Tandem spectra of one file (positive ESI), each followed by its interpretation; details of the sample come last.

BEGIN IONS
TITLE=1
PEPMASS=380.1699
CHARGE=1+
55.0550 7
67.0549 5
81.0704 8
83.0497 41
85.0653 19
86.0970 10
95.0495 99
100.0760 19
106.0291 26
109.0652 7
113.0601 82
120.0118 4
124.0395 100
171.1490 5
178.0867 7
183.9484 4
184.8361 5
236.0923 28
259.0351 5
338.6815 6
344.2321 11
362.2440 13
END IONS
C19H26NO7+; most likely C19H25NO7 as [M+H]+. No structure assigned. Confidence 0.86. Retention 541 s.
Annotated peaks: m/z 55.0550 C4H7+ | m/z 67.0549 C5H7+ | m/z 81.0704 C6H9+ | m/z 83.0497 C5H7O+ | m/z 85.0653 C5H9O+ | m/z 86.0970 C5H12N+ | m/z 95.0495 C6H7O+ | m/z 100.0760 C5H10NO+ | m/z 106.0291 C6H4NO+ | m/z 109.0652 C7H9O+ | m/z 113.0601 C6H9O2+ | m/z 124.0395 C6H6NO2+ | m/z 178.0867 C10H12NO2+ | m/z 236.0923 C12H14NO4+ loss of C7H12O3
Chance of each structure for C19H25NO7 [M+H]+: CC(CCC=CC(=O)O)OC1OC(C)C(OC(=O)c2cccnc2)CC1O (in silico), p=20% | not listed, p=80%

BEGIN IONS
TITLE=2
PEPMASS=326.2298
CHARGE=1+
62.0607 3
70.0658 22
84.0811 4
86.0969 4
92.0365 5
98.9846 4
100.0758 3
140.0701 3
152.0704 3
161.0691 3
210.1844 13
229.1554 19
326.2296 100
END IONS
C16H33NNaO4+; most likely C16H33NO4 as [M+Na]+. No structure assigned. This ion alone may not settle the call. Confidence 0.82. Retention 542 s.
Annotated peaks: m/z 62.0607 C2H8NO+ | m/z 70.0658 C4H8N+ | m/z 84.0811 C5H10N+ | m/z 86.0969 C5H12N+ | m/z 100.0758 C5H10NO+ | m/z 140.0701 C7H10NO2+ loss of C9H23NaO2 | m/z 210.1844 C11H25NNaO+ loss of C5H8O3 | m/z 326.2296 precursor

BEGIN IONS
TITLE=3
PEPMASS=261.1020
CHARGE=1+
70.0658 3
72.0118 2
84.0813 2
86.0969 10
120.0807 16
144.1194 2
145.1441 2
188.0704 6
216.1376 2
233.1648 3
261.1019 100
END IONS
Best ion formula, uncertain: C17H13N2O+. Retention 542 s.

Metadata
Source: Caenorhabditis elegans
Instrument: Q Exactive HF
Preparation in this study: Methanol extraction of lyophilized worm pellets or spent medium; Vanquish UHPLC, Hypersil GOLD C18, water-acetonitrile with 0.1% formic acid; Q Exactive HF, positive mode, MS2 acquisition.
This injection: material: spent medium (exo-metabolome); method: MS2 acquisition: top5; genotype: wild type (N2)
Data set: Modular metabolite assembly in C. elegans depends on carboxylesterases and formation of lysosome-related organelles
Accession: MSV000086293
